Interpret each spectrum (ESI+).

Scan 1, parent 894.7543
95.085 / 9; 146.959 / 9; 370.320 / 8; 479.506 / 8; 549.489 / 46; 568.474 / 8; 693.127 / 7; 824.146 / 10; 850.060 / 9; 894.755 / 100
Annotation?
Ion formula probably C57H100NO6+. Class: Glycerolipids. Estimated probability 0.81. Retention time: 690 s. CE 21.
Peak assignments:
95.085 C7H11+
549.489 C38H63NO+•
894.755 C57H100NO6+ (precursor)

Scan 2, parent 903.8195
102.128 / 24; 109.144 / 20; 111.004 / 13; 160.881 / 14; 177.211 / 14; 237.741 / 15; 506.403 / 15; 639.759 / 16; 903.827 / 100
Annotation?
Ion formula probably C57H108NO6+. The selected precursor is its M+1 isotope peak. Retention time: 694 s. CE 21.

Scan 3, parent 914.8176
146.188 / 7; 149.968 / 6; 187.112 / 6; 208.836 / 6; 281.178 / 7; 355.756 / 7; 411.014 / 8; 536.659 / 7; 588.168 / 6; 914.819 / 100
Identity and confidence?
Ion formula probably C56H109NNaO6+. This ion alone may not settle the call. Retention time: 702 s. CE 21.

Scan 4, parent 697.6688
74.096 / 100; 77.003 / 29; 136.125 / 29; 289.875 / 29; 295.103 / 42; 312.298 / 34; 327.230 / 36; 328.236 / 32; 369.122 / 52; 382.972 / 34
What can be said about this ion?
Ion formula probably C47H86NO2+. The selected precursor is its M+1 isotope peak. Retention time: 710 s. CE 21.

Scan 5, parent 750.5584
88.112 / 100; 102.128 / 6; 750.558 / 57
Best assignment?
Candidate ion formulas, none certain: C47H77NO4P+, score 0.25. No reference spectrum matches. Retention time: 715 s. CE 21.

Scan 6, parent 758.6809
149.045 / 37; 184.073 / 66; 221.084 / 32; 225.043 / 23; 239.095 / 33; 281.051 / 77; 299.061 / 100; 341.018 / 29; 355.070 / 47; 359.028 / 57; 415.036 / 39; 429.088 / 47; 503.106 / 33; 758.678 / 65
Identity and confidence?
No formula scored well. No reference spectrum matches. Retention time: 715 s. CE 21.

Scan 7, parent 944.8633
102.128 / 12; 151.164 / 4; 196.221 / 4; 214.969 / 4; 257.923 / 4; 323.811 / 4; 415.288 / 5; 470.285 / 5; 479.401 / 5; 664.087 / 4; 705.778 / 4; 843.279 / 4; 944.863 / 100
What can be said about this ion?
Ion formula probably C60H114NO6+. Retention time: 717 s. CE 21.

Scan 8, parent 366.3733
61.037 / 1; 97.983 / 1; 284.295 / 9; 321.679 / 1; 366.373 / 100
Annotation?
Ion formula probably C24H48NO+. Estimated probability 0.82. Retention time: 722 s. CE 21.
Ranked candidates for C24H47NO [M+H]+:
N-cyclohexyloctadecanamide, CCCCCCCCCCCCCCCCCC(=O)NC1CCCCC1 0.14
not listed 0.86
Peak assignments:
284.295 C18H38NO+ loss of C6H10
366.373 C24H48NO+ (precursor)

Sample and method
Organism: Homo sapiens; human cytomegalovirus
Mass spectrometer: Thermo Orbitrap Exploris 240
Sample: time: 72 hours post infection; treatment: HCMV infection with vehicle (water); material: cultured primary fibroblast cells; strain: primary human foreskin fibroblasts (HFF); method: positive mode, reversed phase C18; chromatography: Reversed phase; Phenomenex Kinetex C18 (100 x 2.1mm,2.6um)
Title: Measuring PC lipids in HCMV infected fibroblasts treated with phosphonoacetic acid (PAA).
